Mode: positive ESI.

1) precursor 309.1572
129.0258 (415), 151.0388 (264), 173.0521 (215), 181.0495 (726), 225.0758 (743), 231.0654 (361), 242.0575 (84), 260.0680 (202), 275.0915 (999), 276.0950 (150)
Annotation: Formula: undetermined. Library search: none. Elutes at 3.1 min.

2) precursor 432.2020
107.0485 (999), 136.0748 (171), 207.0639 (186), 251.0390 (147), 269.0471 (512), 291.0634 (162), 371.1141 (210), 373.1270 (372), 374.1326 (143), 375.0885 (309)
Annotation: Tentative composition C23H30NO7+. (p = 0.55). Elutes at 3.9 min.
Assigned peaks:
  373.1270 C20H21O7+ loss of C3H9N
  136.0748 C8H10NO+
  107.0485 C7H7O+

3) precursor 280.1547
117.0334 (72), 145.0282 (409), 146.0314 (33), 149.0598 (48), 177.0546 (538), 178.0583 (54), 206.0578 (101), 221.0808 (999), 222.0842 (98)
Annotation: Likely Feruloylcholine, COc1cc(C=CC(=O)OCC[N+](C)(C)C)ccc1O (C15H22NO4, [M]+). Likely class: Cinnamic acids and derivatives. (p = 0.77). Elutes at 3.2 min.
Assigned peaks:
  221.0808 C12H13O4+ (piece *CCOC(=O)C=Cc1ccc(O)c(OC)c1)
  206.0578 C11H10O4+•
  177.0546 C10H9O3+ feruloyl acylium
  149.0598 C9H9O2+ (piece *C=Cc1ccc(O)c(OC)c1)
  145.0282 C9H5O2+ loss of C6H17NO2
  117.0334 C8H5O+ loss of C7H17NO3
Structure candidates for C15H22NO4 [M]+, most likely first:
  Feruloylcholine, COc1cc(C=CC(=O)OCC[N+](C)(C)C)ccc1O, p=77%
  COc1ccc(C=CC(=O)OCC[N+](C)(C)C)cc1O, p=5%
  not listed, p=18%

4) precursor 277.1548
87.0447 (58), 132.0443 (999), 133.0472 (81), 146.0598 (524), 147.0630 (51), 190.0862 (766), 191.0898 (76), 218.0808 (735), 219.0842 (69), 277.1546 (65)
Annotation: Tentative composition C15H21N2O3+. (p = 0.81). Elutes at 2.0 min.
Assigned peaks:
  277.1546 C15H21N2O3+ precursor
  218.0808 C12H12NO3+ loss of C3H9N
  190.0862 C11H12NO2+ loss of C4H9NO
  146.0598 C9H8NO+ loss of C6H13NO2
  132.0443 C8H6NO+ loss of C7H15NO2
  87.0447 C4H7O2+ loss of C11H14N2O
Structure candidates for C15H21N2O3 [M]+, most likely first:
  C[N+](C)(C)CCOC(=O)CC1C(=O)Nc2ccccc21 (in silico), p=13%
  not listed, p=87%

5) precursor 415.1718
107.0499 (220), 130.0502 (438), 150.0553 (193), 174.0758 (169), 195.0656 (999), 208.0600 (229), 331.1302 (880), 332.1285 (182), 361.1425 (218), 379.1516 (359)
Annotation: By mass alone: 130.0502 C5H8NO3+. Formula: undetermined. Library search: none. Elutes at 0.6 min.

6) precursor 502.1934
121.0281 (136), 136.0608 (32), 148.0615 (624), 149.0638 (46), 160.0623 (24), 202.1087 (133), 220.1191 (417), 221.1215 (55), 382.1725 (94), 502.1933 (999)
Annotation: Tentative composition C23H28N5O8+. (p = 0.51). Elutes at 3.2 min.
Assigned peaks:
  502.1933 C23H28N5O8+ precursor
  382.1725 C16H24N5O6+ loss of C7H4O2
  220.1191 C10H14N5O+
  202.1087 C10H12N5+
  148.0615 C6H6N5+
  121.0281 C7H5O2+

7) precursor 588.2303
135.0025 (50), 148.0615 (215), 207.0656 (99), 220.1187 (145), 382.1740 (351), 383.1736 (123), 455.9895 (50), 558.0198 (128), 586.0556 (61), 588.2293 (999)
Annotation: Tentative composition C27H34N5O10+. (p = 0.54). Elutes at 2.8 min.
Assigned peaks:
  588.2293 C27H34N5O10+ precursor
  383.1736 C22H25NO5+•
  382.1740 C18H26N2O7+•
  148.0615 C6H6N5+
Structure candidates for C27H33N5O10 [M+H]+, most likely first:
  COc1cc(C=CC(=O)OCC2OC(OCC(C)=CCNc3ncnc4nc[nH]c34)C(O)C(O)C2O)cc(OC)c1O (in silico), p=10%
  not listed, p=90%

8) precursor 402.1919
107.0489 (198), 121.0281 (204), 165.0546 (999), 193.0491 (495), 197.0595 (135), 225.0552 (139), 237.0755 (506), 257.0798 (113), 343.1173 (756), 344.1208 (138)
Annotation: Tentative composition C22H28NO6+. (p = 0.82). Elutes at 3.9 min.
Assigned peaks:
  343.1173 C19H19O6+ loss of C3H9N
  257.0798 C15H13O4+ loss of C7H15NO2
  237.0755 C12H13O5+ loss of C10H15NO
  225.0552 C14H9O3+ loss of C8H19NO3
  197.0595 C13H9O2+
  193.0491 C10H9O4+
  165.0546 C9H9O3+
  121.0281 C7H5O2+
  107.0489 C7H7O+

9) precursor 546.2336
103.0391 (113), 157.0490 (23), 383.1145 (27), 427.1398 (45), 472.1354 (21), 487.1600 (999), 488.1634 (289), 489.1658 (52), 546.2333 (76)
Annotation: Neutral losses: C3H9N to 487.1600. By mass alone: 103.0391 C4H7O3+. Formula: undetermined. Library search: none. Elutes at 4.0 min.

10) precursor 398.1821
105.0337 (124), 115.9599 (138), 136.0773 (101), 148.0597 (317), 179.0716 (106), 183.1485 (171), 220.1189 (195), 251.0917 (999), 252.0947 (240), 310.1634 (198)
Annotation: Formula: undetermined. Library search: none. Elutes at 3.5 min.

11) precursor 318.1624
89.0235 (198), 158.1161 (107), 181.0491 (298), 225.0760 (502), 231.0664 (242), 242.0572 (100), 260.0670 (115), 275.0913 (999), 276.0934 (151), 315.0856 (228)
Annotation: By mass alone: 89.0235 C3H5O3+. Formula: undetermined. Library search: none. Elutes at 3.0 min.

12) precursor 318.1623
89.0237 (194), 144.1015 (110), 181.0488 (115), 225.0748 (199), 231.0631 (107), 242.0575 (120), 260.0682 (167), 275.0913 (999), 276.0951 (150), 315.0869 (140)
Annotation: By mass alone: 89.0237 C3H5O3+. Formula: undetermined. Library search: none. Elutes at 3.3 min.

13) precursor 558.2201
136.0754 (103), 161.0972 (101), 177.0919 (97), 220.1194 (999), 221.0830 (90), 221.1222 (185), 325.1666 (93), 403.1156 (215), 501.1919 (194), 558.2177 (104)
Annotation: By mass alone: 136.0754 C8H10NO+. Formula: undetermined. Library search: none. Elutes at 3.9 min.

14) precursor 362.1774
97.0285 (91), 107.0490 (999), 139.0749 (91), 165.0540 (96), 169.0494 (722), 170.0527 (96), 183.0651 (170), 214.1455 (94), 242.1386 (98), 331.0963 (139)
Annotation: By mass alone: 107.0490 C7H7O+, 97.0285 C5H5O2+. Formula: undetermined. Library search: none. Elutes at 3.8 min.

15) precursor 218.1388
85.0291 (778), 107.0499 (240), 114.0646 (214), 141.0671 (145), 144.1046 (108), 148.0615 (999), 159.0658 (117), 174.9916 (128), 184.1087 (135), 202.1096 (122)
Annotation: The ion is C10H20NO4+. Elutes at 0.5 min.

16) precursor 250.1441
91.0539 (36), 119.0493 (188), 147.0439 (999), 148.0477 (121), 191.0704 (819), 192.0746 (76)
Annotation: [M]+ of C14H20NO3; best candidate, uncertain: 4-Coumaroylcholine, C[N+](C)(C)CCOC(=O)C=Cc1ccc(O)cc1. Likely class: Cinnamic acids and derivatives. (p = 0.61). Elutes at 2.9 min.
Assigned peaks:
  191.0704 C11H11O3+ loss of C3H9N
  147.0439 C9H7O2+ loss of C5H13NO
  119.0493 C8H7O+ loss of C6H13NO2
Structure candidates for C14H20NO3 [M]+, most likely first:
  4-Coumaroylcholine, C[N+](C)(C)CCOC(=O)C=Cc1ccc(O)cc1, p=61%
  not listed, p=39%

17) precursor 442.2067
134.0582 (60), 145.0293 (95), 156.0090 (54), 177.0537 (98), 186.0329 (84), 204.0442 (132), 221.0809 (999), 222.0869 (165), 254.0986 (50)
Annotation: Tentative composition C21H32NO9+. (p = 0.86). Elutes at 1.5 min.
Assigned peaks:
  221.0809 C12H13O4+
  177.0537 C10H9O3+
  145.0293 C9H5O2+

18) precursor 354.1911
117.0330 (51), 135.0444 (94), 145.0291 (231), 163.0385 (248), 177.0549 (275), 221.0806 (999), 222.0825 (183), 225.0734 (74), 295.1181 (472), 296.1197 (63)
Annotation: Tentative composition C18H28NO6+. (p = 0.70). Elutes at 3.1 min.
Assigned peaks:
  295.1181 C15H19O6+ loss of C3H9N
  221.0806 C12H13O4+ loss of C6H15NO2
  177.0549 C10H9O3+ loss of C8H19NO3
  163.0385 C9H7O3+ loss of C9H21NO3
  145.0291 C9H5O2+
  135.0444 C8H7O2+
  117.0330 C8H5O+

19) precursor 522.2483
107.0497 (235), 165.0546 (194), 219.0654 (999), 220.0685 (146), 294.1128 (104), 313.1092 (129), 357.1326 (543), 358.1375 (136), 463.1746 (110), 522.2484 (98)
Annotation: Neutral losses: C3H9N to 463.1746. By mass alone: 107.0497 C7H7O+. Formula: undetermined. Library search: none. Elutes at 4.6 min.

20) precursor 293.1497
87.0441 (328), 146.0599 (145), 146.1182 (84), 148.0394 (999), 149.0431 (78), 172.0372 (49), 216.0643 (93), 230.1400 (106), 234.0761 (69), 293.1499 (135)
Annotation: C15H21N2O4+; most likely C15H21N2O4 as [M]+. No structure assigned. (p = 0.89). Elutes at 0.5 min.
Assigned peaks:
  293.1499 C15H21N2O4+ precursor
  234.0761 C12H12NO4+ loss of C3H9N
  148.0394 C8H6NO2+ loss of C7H15NO2
  146.1182 C7H16NO2+ loss of C8H5NO2
  146.0599 C9H8NO+ loss of C6H13NO3
  87.0441 C4H7O2+
Structure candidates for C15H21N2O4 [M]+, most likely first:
  C[N+](C)(C)CCOC(=O)CC1(O)C(=O)Nc2ccccc21 (in silico), p=22%
  not listed, p=78%

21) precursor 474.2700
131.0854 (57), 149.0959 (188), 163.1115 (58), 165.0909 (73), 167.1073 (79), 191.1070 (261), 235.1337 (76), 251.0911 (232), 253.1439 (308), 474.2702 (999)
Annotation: By mass alone: 163.1115 C11H15O+, 149.0959 C10H13O+, 131.0854 C10H11+. Formula: undetermined. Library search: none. Elutes at 2.9 min.

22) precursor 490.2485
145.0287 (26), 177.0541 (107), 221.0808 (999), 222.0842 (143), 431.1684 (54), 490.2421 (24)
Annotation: Formula: undetermined. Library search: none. Elutes at 3.8 min.

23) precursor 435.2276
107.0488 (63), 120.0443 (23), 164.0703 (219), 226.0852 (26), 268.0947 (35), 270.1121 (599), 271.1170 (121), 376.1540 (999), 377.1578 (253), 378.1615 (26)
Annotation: Neutral losses: C3H9N to 376.1540. By mass alone: 107.0488 C7H7O+. Ranked ion formulas (unconfirmed): C18H35N4O6S+ (score 0.17, explains 78%). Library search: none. Elutes at 4.7 min.

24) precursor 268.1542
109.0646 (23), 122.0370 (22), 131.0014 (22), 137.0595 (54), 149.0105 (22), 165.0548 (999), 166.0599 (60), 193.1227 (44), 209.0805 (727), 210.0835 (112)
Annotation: Tentative composition C14H22NO4+. (p = 0.77). Elutes at 3.2 min.
Assigned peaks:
  209.0805 C11H13O4+ loss of C3H9N
  193.1227 C12H17O2+ loss of C2H5NO2
  165.0548 C9H9O3+ loss of C5H13NO
  137.0595 C8H9O2+ loss of C6H13NO2

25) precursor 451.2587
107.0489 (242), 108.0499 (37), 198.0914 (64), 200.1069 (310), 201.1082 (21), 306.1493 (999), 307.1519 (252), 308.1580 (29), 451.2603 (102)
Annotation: Tentative composition C27H35N2O4+. (p = 0.70). Elutes at 4.7 min.
Assigned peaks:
  451.2603 C27H35N2O4+ precursor
  306.1493 C20H20NO2+ loss of C7H15NO2
  200.1069 C13H14NO+
  198.0914 C13H12NO+
  107.0489 C7H7O+

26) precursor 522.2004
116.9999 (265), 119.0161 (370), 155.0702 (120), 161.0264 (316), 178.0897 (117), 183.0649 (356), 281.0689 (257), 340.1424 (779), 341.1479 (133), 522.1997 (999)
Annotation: By mass alone: 155.0702 C8H11O3+. Ranked ion formulas (unconfirmed): C22H36NO11S+ (score 0.43, explains 95%). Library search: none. Elutes at 0.5 min.

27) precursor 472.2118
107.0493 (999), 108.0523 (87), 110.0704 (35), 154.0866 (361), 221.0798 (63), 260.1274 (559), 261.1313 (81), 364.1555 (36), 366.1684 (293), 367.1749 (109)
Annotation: By mass alone: 154.0866 C8H12NO2+, 107.0493 C7H7O+. Formula: undetermined. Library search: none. Elutes at 4.1 min.

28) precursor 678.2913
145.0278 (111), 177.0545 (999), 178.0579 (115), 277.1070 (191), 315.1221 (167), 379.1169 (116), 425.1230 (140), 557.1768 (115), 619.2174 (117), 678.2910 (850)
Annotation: Neutral losses: C3H9N to 619.2174. Formula: undetermined. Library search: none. Elutes at 4.8 min.

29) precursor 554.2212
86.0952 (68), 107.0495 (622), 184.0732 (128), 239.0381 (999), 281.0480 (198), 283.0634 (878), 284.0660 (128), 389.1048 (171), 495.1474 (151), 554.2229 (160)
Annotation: Neutral losses: C3H9N to 495.1474. By mass alone: 107.0495 C7H7O+. Formula: undetermined. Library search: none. Elutes at 4.6 min.

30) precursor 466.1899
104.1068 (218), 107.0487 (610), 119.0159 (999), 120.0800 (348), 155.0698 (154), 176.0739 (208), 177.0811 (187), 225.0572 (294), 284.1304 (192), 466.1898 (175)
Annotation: By mass alone: 104.1068 C5H14NO+. Formula: undetermined. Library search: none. Elutes at 3.8 min.

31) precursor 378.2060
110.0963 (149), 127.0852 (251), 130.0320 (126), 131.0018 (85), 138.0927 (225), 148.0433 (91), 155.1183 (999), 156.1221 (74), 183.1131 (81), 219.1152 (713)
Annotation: Tentative composition C16H32N3O5S+. (p = 0.77). Elutes at 3.2 min.
Assigned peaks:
  219.1152 C9H19N2O2S+ loss of C7H13NO3
  183.1131 C9H15N2O2+ loss of C7H17NO3S
  155.1183 C8H15N2O+
  148.0433 C5H10NO2S+
  130.0320 C5H8NOS+
  110.0963 C7H12N+
Structure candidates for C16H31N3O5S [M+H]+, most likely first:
  CCC(C)C(NC(=O)C(NC(=O)C(N)CCS(C)=O)C(C)C)C(=O)O (in silico), p=7%
  CC(C)CC(NC(=O)C(NC(=O)C(N)CCS(C)=O)C(C)C)C(=O)O (in silico), p=5%
  CCC(C)C(NC(=O)C(CCS(C)=O)NC(=O)C(N)C(C)C)C(=O)O (in silico), p=3%
  not listed, p=85%

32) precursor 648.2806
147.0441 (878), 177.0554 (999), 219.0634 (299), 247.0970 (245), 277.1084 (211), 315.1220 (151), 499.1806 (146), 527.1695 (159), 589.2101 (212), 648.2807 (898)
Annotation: Formula: undetermined. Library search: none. Elutes at 4.8 min.

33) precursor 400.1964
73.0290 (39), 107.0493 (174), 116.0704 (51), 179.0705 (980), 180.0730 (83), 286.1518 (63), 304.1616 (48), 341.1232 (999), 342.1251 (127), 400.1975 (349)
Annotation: C19H30NO8+; most likely C19H30NO8 as [M]+. No structure assigned. (p = 0.83). Elutes at 0.5 min.
Assigned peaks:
  400.1975 C19H30NO8+ precursor
  341.1232 C16H21O8+ loss of C3H9N
  179.0705 C10H11O3+
  116.0704 C5H10NO2+
  107.0493 C7H7O+
Structure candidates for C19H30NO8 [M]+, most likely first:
  C[N+](C)(C)CCOC(=O)Cc1ccc(OC2OC(CO)C(O)C(O)C2O)cc1 (in silico), p=21%
  not listed, p=79%

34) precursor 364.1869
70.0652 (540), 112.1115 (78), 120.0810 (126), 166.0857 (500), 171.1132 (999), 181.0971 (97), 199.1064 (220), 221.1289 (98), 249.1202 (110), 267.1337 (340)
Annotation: [M+H]+ of C18H25N3O5; a weak lead is Pro-Thr-Phe, CC(O)C(NC(=O)C1CCCN1)C(=O)NC(Cc1ccccc1)C(=O)O or something close to it. (p = 0.51). Elutes at 3.2 min.
Assigned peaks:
  267.1337 C13H19N2O4+ loss of C5H7NO
  221.1289 C12H17N2O2+ loss of C6H9NO3
  181.0971 C9H13N2O2+ loss of C9H13NO3
  171.1132 C8H15N2O2+ loss of C10H11NO3
  166.0857 C9H12NO2+ loss of C9H14N2O3
  120.0810 C8H10N+
  112.1115 C7H14N+
  70.0652 C4H8N+
Structure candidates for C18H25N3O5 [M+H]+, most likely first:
  Pro-Thr-Phe, CC(O)C(NC(=O)C1CCCN1)C(=O)NC(Cc1ccccc1)C(=O)O, p=36%
  not listed, p=64%

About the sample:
Source given for the study: food metagenome
Acquired on: maXis
Study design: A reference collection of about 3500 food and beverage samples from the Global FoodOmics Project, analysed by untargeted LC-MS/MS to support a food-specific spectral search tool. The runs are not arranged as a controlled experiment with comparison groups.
Extract: ethanol
Material: food and beverage
Method: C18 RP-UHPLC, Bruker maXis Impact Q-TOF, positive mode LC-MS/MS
Dataset: Global Foodomics dataset 3500
